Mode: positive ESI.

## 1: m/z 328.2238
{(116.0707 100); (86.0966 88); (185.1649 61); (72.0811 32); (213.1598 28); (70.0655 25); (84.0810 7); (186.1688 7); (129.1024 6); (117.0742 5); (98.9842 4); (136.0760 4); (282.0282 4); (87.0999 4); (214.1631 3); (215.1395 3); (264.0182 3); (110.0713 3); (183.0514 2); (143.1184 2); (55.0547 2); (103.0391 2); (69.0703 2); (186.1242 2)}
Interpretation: Peaks explained: 213.1598 C11H21N2O2+, 185.1649 C10H21N2O+, 116.0707 C5H10NO2+, 86.0966 C5H12N+, 72.0811 C4H10N+, 70.0655 C4H8N+. Tentatively Leu-Val-Pro, CC(C)CC(N)C(=O)NC(C(=O)N1CCCC1C(=O)O)C(C)C or a related isomer (C16H29N3O4, [M+H]+). Class: Carboxylic acids and derivatives. RT 1.7 min.
Candidates for C16H29N3O4 [M+H]+, with the chance of each: Ile-Val-Pro, CCC(C)C(N)C(=O)NC(C(=O)N1CCCC1C(=O)O)C(C)C 0.10; Val-Ile-Pro, CCC(C)C(NC(=O)C(N)C(C)C)C(=O)N1CCCC1C(=O)O 0.08; Leu-Val-Pro, CC(C)CC(N)C(=O)NC(C(=O)N1CCCC1C(=O)O)C(C)C 0.06; Val-Leu-Pro, CC(C)CC(NC(=O)C(N)C(C)C)C(=O)N1CCCC1C(=O)O 0.04; other 0.72

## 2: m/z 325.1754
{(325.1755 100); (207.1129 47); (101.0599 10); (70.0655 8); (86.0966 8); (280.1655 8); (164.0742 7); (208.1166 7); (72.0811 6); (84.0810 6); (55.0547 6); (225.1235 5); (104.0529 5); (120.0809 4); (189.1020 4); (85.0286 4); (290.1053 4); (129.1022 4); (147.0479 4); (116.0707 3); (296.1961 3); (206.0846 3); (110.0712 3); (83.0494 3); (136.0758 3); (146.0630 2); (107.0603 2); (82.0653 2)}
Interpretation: The ion is C16H25N2O5+. A better scan would help confirm this. RT 1.7 min.

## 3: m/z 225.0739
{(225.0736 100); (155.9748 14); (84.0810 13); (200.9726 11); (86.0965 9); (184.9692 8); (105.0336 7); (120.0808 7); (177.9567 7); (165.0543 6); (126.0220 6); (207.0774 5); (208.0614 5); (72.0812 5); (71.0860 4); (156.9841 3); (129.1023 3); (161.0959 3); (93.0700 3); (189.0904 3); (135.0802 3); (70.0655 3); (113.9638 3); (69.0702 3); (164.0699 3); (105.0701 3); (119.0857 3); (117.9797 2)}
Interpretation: Low-mass fragments fit 120.0808 C8H10N+, 72.0812 C4H10N+, 71.0860 C5H11+. Formula: undetermined. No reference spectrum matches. RT 1.7 min.

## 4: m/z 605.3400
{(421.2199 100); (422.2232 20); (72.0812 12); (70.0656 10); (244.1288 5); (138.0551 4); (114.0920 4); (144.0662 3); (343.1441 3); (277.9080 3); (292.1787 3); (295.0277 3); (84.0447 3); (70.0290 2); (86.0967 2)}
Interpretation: Best ion formula, uncertain: C27H49N4O11+. The call may need more than this one scan. RT 1.7 min.

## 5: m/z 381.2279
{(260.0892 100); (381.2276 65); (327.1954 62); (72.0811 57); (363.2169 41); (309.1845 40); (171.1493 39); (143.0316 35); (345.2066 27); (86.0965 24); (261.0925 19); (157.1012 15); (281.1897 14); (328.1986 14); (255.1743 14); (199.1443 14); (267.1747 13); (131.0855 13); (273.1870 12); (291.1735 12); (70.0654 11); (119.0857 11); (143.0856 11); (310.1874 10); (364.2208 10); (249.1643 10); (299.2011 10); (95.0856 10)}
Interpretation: Mass differences fit H2O to 363.2169, 2 H2O to 345.2066, 3 H2O to 327.1954. Low-mass fragments fit 157.1012 C12H13+, 86.0965 C5H12N+, 72.0811 C4H10N+. Formula: undetermined. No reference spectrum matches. RT 1.7 min.

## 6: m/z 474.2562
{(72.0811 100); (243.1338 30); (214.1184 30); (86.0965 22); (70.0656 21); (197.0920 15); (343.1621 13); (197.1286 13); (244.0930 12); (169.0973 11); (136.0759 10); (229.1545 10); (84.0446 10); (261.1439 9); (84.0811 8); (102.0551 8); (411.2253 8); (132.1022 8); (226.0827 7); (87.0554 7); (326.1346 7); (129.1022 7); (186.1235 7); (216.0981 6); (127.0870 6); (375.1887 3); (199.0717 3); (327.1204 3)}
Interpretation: Fragment formulas: 243.1338 C11H19N2O4+, 214.1184 C9H16N3O3+, 86.0965 C5H12N+, 72.0811 C4H10N+. Best ion formula, uncertain: C20H36N5O8+. RT 1.7 min.

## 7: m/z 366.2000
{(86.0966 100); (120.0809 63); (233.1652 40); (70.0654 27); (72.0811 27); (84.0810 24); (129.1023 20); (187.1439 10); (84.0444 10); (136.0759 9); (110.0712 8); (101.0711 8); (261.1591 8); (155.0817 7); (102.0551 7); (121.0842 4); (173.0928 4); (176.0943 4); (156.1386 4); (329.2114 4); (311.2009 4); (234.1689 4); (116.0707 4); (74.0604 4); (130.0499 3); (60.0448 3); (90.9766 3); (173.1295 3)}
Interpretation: Tentatively Ser-Leu-Phe, CC(C)CC(NC(=O)C(N)CO)C(=O)NC(Cc1ccccc1)C(=O)O or a related isomer (C18H27N3O5, [M+H]+). RT 1.7 min.

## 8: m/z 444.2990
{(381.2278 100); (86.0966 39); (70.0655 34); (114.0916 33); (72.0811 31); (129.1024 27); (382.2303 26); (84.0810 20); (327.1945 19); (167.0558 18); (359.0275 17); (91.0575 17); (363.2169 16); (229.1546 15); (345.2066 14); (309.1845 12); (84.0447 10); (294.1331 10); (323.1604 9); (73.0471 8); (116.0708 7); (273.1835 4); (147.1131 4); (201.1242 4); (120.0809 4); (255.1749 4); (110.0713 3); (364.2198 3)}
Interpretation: Low-mass fragments fit 86.0966 C5H12N+, 72.0811 C4H10N+, 70.0655 C4H8N+. Formula: undetermined. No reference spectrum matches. RT 1.7 min.

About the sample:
Organism: Rattus norvegicus
Acquired on: Q Exactive
Preparation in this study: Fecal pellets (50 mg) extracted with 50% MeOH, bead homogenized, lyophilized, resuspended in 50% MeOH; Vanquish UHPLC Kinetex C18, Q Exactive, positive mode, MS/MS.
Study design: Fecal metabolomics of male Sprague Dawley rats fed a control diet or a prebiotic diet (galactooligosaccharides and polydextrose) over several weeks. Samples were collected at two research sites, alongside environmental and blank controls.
Sample metadata: material: feces
Study: ONR RatStudy
